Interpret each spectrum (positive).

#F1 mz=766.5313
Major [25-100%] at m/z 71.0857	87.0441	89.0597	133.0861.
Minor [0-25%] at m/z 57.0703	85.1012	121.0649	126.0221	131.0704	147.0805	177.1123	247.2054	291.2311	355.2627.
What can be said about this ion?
[M+NH4]+ of C39H72O13; a weak lead is CCCCCCCCCc1ccc(OCCOCCOCCOCCOCCOCCOCCOCCOCCOCCOCCOCCO)cc1 or something close to it. Eluted at 5.4 min.
Assigned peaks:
m/z 355.2627 C24H35O2+
m/z 291.2311 C19H31O2+
m/z 247.2054 C17H27O+
m/z 177.1123 C8H17O4+
m/z 147.0805 C10H11O+
m/z 133.0861 C6H13O3+
m/z 131.0704 C6H11O3+
m/z 121.0649 C8H9O+
m/z 89.0597 C4H9O2+
m/z 87.0441 C4H7O2+
m/z 85.1012 C6H13+
m/z 71.0857 C5H11+
m/z 57.0703 C4H9+
Ranked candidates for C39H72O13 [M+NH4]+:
CCCCCCCCCc1ccc(OCCOCCOCCOCCOCCOCCOCCOCCOCCOCCOCCOCCO)cc1 (0.34)
CCCCCCC(C)(C)c1ccc(OCCOCCOCCOCCOCCOCCOCCOCCOCCOCCOCCOCCO)cc1 (0.10)
CCC(C)CCC(CC)c1ccc(OCCOCCOCCOCCOCCOCCOCCOCCOCCOCCOCCOCCO)cc1 (0.06)
CCCCC(CCCC)c1ccc(OCCOCCOCCOCCOCCOCCOCCOCCOCCOCCOCCOCCO)cc1 (0.03)
other (0.47)

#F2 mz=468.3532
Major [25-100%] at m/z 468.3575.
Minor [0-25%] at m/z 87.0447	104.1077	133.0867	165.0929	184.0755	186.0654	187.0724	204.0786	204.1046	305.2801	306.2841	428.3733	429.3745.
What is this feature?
Small ions: 104.1077 C5H14NO+, 87.0447 C4H7O2+. No confident formula. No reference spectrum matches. Eluted at 6.0 min.

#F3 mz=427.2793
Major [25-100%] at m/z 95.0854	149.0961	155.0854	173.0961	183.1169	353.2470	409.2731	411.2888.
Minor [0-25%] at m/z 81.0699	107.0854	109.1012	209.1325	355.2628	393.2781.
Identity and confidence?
Small ions: 155.0854 C12H11+, 109.1012 C8H13+, 107.0854 C8H11+, 95.0854 C7H11+, 81.0699 C6H9+. No confident formula. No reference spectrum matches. Eluted at 5.2 min.

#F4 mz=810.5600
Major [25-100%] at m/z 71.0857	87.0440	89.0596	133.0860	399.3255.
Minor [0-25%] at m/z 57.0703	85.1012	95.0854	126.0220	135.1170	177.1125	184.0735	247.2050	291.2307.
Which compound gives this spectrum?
Ion C41H80NO14+, likely [M+NH4]+ of C41H76O14; structure open. This scan alone may not settle the call. Eluted at 5.4 min.
Assigned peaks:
m/z 399.3255 C27H43O2+
m/z 291.2307 C19H31O2+
m/z 247.2050 C17H27O+
m/z 177.1125 C8H17O4+
m/z 135.1170 C10H15+
m/z 133.0860 C6H13O3+
m/z 95.0854 C7H11+
m/z 89.0596 C4H9O2+
m/z 87.0440 C4H7O2+
m/z 85.1012 C6H13+
m/z 71.0857 C5H11+
m/z 57.0703 C4H9+
Ranked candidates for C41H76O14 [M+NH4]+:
CCCCCCCCCc1ccc(OCCOCCOCCOCCOCCOCCOCCOCCOCCOCCOCCOCCOCCO)cc1 (0.32)
other (0.68)

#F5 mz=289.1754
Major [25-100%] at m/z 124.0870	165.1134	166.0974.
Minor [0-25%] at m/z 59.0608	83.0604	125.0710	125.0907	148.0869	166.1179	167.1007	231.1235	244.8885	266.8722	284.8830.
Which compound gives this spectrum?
Small ions: 83.0604 C4H7N2+, 59.0608 C2H7N2+. Formula candidates: C13H25N2O5+, score 0.41. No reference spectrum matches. Eluted at 7.8 min.

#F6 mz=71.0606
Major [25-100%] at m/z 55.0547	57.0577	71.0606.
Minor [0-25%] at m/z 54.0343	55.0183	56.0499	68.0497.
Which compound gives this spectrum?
Ion C3H7N2+, likely [M+H]+ of C3H6N2; structure open. Eluted at 6.1 min.

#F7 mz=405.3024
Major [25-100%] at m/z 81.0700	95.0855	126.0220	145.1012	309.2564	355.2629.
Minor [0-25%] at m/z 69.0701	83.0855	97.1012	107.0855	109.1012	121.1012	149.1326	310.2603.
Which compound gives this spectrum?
Composition C25H41O4+; not identified further. Eluted at 5.3 min.
Assigned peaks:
m/z 355.2629 C24H35O2+ (CH6O2 lost)
m/z 309.2564 C23H33+ (C2H8O4 lost)
m/z 149.1326 C11H17+
m/z 145.1012 C11H13+
m/z 121.1012 C9H13+
m/z 109.1012 C8H13+
m/z 107.0855 C8H11+
m/z 97.1012 C7H13+
m/z 95.0855 C7H11+
m/z 83.0855 C6H11+
m/z 81.0700 C6H9+
m/z 69.0701 C5H9+

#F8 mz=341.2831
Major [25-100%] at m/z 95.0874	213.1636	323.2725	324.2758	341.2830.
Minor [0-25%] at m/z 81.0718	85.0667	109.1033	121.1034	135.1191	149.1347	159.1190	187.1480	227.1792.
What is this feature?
Composition C24H37O+; not identified further. This scan alone may not settle the call. Some main peaks are unassigned, so the spectrum may be mixed. Eluted at 5.5 min.

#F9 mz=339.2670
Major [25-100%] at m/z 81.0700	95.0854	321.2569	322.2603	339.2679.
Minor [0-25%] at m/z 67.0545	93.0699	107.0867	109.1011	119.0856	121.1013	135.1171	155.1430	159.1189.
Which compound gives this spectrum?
Ion formula probably C24H35O+. Eluted at 5.2 min.
Assigned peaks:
m/z 339.2679 C24H35O+ (precursor)
m/z 321.2569 C24H33+ (H2O lost)
m/z 155.1430 C10H19O+
m/z 135.1171 C10H15+
m/z 121.1013 C9H13+
m/z 119.0856 C9H11+
m/z 109.1011 C8H13+
m/z 107.0867 C8H11+
m/z 95.0854 C7H11+
m/z 93.0699 C7H9+
m/z 81.0700 C6H9+
m/z 67.0545 C5H7+

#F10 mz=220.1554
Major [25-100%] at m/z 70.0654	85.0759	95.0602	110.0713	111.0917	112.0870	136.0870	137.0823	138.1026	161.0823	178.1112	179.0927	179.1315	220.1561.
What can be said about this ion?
Ion formula probably C11H18N5+. Eluted at 5.9 min.
Assigned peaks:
m/z 220.1561 C11H18N5+ (precursor)
m/z 161.0823 C8H9N4+ (C3H9N lost)
m/z 138.1026 C7H12N3+ (C4H6N2 lost)
m/z 137.0823 C6H9N4+ (C5H9N lost)
m/z 136.0870 C7H10N3+ (C4H8N2 lost)
m/z 112.0870 C5H10N3+
m/z 111.0917 C6H11N2+
m/z 110.0713 C5H8N3+
m/z 95.0602 C5H7N2+
m/z 85.0759 C4H9N2+
m/z 70.0654 C4H8N+

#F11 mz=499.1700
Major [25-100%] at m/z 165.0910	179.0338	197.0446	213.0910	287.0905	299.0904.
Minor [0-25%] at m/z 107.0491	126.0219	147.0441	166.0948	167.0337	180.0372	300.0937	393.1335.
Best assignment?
No confident formula. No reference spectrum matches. Eluted at 4.9 min.

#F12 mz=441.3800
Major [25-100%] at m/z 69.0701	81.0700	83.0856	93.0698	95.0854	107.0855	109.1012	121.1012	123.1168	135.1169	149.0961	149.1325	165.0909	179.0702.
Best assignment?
Formula candidates: C24H49N4O3+, score 0.79. Top candidate: [M+H]+ of C24H48N4O3. Assuming C24H49N4O3+: assigned ions: 179.0702 C10H11O3+, 165.0909 C10H13O2+, 149.1325 C11H17+, 149.0961 C10H13O+, 135.1169 C10H15+, 123.1168 C9H15+, 121.1012 C9H13+, 109.1012 C8H13+, 107.0855 C8H11+, 95.0854 C7H11+, 93.0698 C7H9+, 83.0856 C6H11+, 81.0700 C6H9+, 69.0701 C5H9+. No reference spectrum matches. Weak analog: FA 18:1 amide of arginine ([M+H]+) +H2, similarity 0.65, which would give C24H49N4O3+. Eluted at 5.7 min.

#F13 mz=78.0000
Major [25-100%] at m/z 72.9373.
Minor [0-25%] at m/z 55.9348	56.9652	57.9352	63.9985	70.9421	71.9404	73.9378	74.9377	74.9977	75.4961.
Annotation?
Likely inorganic or metal-containing ion. Eluted at 7.8 min.

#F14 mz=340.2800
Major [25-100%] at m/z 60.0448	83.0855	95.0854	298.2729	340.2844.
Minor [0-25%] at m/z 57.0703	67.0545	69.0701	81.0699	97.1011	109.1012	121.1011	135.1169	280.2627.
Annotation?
Small ions: 135.1169 C10H15+, 121.1011 C9H13+, 109.1012 C8H13+, 97.1011 C7H13+, 95.0854 C7H11+, 83.0855 C6H11+, 81.0699 C6H9+, 69.0701 C5H9+, 67.0545 C5H7+, 60.0448 C2H6NO+, 57.0703 C4H9+. No confident formula. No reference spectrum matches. Eluted at 5.6 min.

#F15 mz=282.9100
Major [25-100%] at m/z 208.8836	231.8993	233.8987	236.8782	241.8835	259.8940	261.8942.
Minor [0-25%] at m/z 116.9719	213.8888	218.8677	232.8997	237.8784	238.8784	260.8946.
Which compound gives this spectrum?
Likely inorganic or metal-containing ion. Eluted at 7.8 min.

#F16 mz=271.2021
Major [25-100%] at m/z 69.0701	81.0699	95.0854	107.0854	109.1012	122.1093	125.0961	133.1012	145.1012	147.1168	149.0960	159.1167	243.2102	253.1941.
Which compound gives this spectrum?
Small ions: 147.1168 C11H15+, 133.1012 C10H13+, 109.1012 C8H13+, 107.0854 C8H11+, 95.0854 C7H11+, 81.0699 C6H9+, 69.0701 C5H9+. Formula candidates: C14H27N2O3+, score 0.29. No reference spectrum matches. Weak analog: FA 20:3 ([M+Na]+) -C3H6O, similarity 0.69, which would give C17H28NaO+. Eluted at 5.3 min.

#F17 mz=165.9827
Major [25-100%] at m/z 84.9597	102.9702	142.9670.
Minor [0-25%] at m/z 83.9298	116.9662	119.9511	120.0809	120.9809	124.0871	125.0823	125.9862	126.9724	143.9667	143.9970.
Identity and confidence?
Likely inorganic or metal-containing ion. Eluted at 8.2 min.

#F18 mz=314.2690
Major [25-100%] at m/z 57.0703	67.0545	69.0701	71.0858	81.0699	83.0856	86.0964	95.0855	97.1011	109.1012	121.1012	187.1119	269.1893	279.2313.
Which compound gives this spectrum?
Composition C18H36NO3+; not identified further. Eluted at 5.4 min.
Assigned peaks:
m/z 279.2313 C18H31O2+ (H2O + NH3 lost)
m/z 121.1012 C9H13+
m/z 109.1012 C8H13+
m/z 97.1011 C7H13+
m/z 95.0855 C7H11+
m/z 83.0856 C6H11+
m/z 81.0699 C6H9+
m/z 71.0858 C5H11+
m/z 69.0701 C5H9+
m/z 67.0545 C5H7+
m/z 57.0703 C4H9+

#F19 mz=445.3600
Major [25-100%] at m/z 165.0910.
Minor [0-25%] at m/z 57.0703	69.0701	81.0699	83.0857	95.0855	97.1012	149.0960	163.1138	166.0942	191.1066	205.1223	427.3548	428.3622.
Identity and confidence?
Small ions: 97.1012 C7H13+, 95.0855 C7H11+, 83.0857 C6H11+, 81.0699 C6H9+, 69.0701 C5H9+, 57.0703 C4H9+. Formula candidates: C24H49N2O5+, score 0.08. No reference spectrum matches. Eluted at 5.9 min.

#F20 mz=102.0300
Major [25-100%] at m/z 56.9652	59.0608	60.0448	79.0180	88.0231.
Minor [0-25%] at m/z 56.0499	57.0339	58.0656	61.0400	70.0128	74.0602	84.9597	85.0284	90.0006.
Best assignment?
Small ions: 85.0284 C4H5O2+, 57.0339 C3H5O+. No confident formula. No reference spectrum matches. Eluted at 8.2 min.

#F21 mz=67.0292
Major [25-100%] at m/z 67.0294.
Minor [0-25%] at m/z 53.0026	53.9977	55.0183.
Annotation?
Ion formula probably C3H3N2+. Possibly formed in the source. Eluted at 6.6 min.

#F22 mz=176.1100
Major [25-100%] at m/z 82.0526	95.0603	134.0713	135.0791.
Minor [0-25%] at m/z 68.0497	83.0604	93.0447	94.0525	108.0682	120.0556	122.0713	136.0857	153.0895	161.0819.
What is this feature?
No confident formula. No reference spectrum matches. Eluted at 5.8 min.

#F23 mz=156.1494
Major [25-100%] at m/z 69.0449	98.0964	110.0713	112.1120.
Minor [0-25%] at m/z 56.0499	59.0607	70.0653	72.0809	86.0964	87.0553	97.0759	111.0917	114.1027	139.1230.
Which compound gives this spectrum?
Ion C8H18N3+, likely [M+H]+ of C8H17N3; structure open. Eluted at 7.0 min.
Assigned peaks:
m/z 139.1230 C8H15N2+ (NH3 lost)
m/z 114.1027 C5H12N3+ (C3H6 lost)
m/z 112.1120 C7H14N+ (CH4N2 lost)
m/z 111.0917 C6H11N2+ (C2H7N lost)
m/z 98.0964 C6H12N+ (C2H6N2 lost)
m/z 97.0759 C5H9N2+ (C3H9N lost)
m/z 86.0964 C5H12N+ (C3H6N2 lost)
m/z 72.0809 C4H10N+ (C4H8N2 lost)
m/z 70.0653 C4H8N+ (C4H10N2 lost)
m/z 69.0449 C3H5N2+ (C5H13N lost)
m/z 59.0607 C2H7N2+ (C6H11N lost)
m/z 56.0499 C3H6N+

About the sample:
Species: Mus musculus
Mass spectrometer: Q Exactive
Study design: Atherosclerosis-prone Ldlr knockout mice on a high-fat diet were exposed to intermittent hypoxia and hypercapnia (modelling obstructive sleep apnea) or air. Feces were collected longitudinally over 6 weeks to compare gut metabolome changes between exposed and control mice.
Medium: high-fat diet
Material: feces
Genotype: Ldlr knockout
Health: obstructive sleep apnea model
Method: RPLC positive mode Q Exactive
Treatment: intermittent hypoxia and hypercapnia
Time: age 14 weeks
Title: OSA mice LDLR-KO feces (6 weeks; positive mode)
